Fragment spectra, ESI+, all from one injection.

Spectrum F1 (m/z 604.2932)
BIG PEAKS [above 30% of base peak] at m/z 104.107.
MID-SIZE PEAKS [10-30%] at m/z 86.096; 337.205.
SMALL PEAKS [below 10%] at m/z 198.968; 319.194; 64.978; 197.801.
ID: Fragments with one fitting formula: 104.107 C5H14NO+, 86.096 C5H12N+. Possible markers: 104.107 (choline). RT 5.1 min.

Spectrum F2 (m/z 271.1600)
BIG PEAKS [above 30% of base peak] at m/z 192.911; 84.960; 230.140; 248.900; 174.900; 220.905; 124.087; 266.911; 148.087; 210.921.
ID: Unassigned. RT 7.7 min.

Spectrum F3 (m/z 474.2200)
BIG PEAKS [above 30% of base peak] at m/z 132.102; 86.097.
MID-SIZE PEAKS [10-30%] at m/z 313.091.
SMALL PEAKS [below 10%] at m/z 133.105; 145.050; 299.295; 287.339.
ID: Tentative composition C18H36NO13+. This ion alone may not settle the call. RT 0.4 min.
Annotated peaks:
  86.097: C5H12N+
  132.102: C6H14NO2+
  145.050: C6H9O4+

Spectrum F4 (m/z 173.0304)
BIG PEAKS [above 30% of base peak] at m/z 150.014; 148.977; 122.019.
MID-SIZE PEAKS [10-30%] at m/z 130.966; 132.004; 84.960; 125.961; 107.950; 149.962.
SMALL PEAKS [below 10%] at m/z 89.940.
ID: Reads as inorganic or metal-containing ion. RT 0.7 min.

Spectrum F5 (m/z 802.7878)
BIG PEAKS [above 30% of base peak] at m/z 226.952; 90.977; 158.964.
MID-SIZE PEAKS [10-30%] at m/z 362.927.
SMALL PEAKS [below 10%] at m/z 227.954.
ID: Likely salt cluster ion: C9H13O20Cl2Na11K+. RT 7.7 min.

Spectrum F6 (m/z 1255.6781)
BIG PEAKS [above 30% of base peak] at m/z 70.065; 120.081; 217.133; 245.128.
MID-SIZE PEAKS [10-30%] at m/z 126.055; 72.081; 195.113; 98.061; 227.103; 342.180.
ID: Fragments with one fitting formula: 120.081 C8H10N+, 72.081 C4H10N+, 70.065 C4H8N+. Possible markers: 120.081 (phenylalanine immonium), 70.065 (proline immonium). RT 3.3 min.

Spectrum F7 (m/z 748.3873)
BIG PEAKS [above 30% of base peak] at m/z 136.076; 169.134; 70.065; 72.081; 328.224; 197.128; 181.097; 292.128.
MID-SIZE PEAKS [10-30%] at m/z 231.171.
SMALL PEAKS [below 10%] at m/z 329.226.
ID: Tentatively CC(C)CC(NC(=O)C(NC(=O)C1CCCN1C(=O)C(CCC(=O)O)NC(=O)C(CCC(N)=O)NC(=O)C(N)Cc1ccc(O)cc1)C(C)C)C(=O)O or a related isomer (C35H53N7O11, [M+H]+). RT 2.4 min.
Chance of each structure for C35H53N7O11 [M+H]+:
  CC(C)CC(NC(=O)C(NC(=O)C1CCCN1C(=O)C(CCC(=O)O)NC(=O)C(CCC(N)=O)NC(=O)C(N)Cc1ccc(O)cc1)C(C)C)C(=O)O: 54%
  none of these: 46%
Annotated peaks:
  70.065: C4H8N+
  72.081: C4H10N+
  136.076: C8H10NO+
  169.134: C9H17N2O+
  181.097: C9H13N2O2+
  197.128: C10H17N2O2+
  231.171: C11H23N2O3+
  292.128: C14H18N3O4+

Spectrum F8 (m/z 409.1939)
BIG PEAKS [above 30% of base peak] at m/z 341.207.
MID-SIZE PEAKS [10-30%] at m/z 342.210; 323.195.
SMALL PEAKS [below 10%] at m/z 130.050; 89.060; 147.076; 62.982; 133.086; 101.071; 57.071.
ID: Neutral losses: C3H2O3 to 323.195. Fragments with one fitting formula: 147.076 C5H11N2O3+, 130.050 C5H8NO3+, 89.060 C4H9O2+. RT 5.2 min.

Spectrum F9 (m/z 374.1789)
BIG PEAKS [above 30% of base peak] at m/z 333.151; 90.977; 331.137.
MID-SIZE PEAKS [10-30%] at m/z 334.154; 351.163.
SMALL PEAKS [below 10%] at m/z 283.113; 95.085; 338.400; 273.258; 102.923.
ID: Reads as metal adduct ion. RT 5.2 min.

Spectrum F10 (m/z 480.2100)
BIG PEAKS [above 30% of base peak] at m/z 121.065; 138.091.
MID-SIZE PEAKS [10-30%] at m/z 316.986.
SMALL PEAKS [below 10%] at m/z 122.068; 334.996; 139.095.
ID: Tentative composition C20H34NO12+. RT 0.4 min.
Annotated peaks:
  121.065: C8H9O+
  138.091: C8H12NO+

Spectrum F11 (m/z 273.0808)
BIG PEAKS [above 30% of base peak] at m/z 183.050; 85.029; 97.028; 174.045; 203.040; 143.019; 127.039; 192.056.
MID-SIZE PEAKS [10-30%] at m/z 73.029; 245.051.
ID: Ranked ion formulas (unconfirmed): C7H14N4NaO6+ (84% of fragment height). Neutral losses: C2H4 to 245.051. Fragments with one fitting formula: 85.029 C4H5O2+, 73.029 C3H5O2+. RT 0.2 min.

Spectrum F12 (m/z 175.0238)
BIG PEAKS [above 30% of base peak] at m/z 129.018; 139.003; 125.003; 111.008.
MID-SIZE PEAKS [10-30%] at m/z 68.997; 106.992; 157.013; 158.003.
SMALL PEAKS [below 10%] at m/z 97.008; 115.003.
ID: [M+H-H2O]+ of C6H8O7; best candidate, uncertain: Citric acid, O=C(O)CC(O)(CC(=O)O)C(=O)O. RT 0.4 min.
Chance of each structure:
  Citric acid, O=C(O)CC(O)(CC(=O)O)C(=O)O as [M+H-H2O]+: 62%
  Aconitic acid, O=C(O)C=C(CC(=O)O)C(=O)O as [M+H]+: 8%
  none of these: 30%
Annotated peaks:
  68.997: C3HO2+
  111.008: C5H3O3+
  115.003: C4H3O4+
  129.018: C5H5O4+
  157.013: C6H5O5+

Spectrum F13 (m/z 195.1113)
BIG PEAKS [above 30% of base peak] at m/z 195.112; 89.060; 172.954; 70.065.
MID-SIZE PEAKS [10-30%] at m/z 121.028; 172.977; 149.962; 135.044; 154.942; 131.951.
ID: Likely formula C10H14N2O2 ([M+H]+, ion C10H15N2O2+). RT 0.9 min.

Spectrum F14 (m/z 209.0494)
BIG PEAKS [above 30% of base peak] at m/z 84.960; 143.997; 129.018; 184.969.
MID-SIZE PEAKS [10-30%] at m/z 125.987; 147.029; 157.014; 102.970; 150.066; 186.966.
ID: No annotation. RT 0.5 min.

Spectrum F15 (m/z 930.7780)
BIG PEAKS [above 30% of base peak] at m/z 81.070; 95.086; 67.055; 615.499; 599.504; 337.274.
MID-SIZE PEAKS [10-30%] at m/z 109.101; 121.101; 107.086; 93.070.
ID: Tentative composition C57H104NO8+. RT 5.9 min.
Annotated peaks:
  67.055: C5H7+
  81.070: C6H9+
  93.070: C7H9+
  95.086: C7H11+
  107.086: C8H11+
  109.101: C8H13+
  121.101: C9H13+
  337.274: C21H37O3+
  599.504: C39H67O4+
  615.499: C39H67O5+

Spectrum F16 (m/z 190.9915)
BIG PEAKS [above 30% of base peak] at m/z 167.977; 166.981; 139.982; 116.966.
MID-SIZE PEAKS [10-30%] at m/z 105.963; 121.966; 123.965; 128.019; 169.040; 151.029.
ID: Reads as inorganic or metal-containing ion. RT 8.0 min.

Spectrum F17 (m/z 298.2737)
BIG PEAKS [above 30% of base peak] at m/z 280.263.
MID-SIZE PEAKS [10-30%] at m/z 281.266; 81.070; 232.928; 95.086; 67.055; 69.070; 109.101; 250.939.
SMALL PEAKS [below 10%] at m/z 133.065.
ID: Tentatively the lipid SPB 18:2;O2 (C18H35NO2, [M+H]+). RT 4.8 min.
Annotated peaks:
  67.055: C5H7+
  69.070: C5H9+
  81.070: C6H9+
  95.086: C7H11+
  109.101: C8H13+
  280.263: C18H34NO+

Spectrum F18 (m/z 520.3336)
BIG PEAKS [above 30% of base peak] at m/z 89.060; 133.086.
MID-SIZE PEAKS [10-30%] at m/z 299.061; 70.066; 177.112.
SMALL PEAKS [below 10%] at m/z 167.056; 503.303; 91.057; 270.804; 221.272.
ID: [M+NH4]+ of C22H46O12, probably undecaethylene glycol, OCCOCCOCCOCCOCCOCCOCCOCCOCCOCCOCCO. RT 2.4 min.
Chance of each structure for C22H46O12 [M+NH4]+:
  undecaethylene glycol, OCCOCCOCCOCCOCCOCCOCCOCCOCCOCCOCCO: 85%
  none of these: 15%
Annotated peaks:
  89.060: C4H9O2+ from *CCOCCO
  133.086: C6H13O3+ from *CCOCCOCCO
  167.056: C5H11O6+
  177.112: C8H17O4+ from *CCOCCOCCOCCO
  503.303: C22H47O12+

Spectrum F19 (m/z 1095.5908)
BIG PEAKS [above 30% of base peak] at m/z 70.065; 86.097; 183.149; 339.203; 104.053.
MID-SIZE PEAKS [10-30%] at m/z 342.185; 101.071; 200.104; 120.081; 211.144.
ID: Fragments with one fitting formula: 120.081 C8H10N+, 101.071 C4H9N2O+, 86.097 C5H12N+, 70.065 C4H8N+. Possible markers: 120.081 (phenylalanine immonium), 86.097 (leucine or isoleucine immonium), 70.065 (proline immonium). RT 3.6 min.

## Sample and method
Instrument: Q Exactive
Study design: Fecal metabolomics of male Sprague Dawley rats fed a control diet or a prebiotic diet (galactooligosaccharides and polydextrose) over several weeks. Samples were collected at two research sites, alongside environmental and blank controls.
Sample metadata: treatment: prebiotic diet (GOS and PDX); run type: medium control; material: food
Dataset: ONR RatStudy
Keywords: Sleep Deprivation
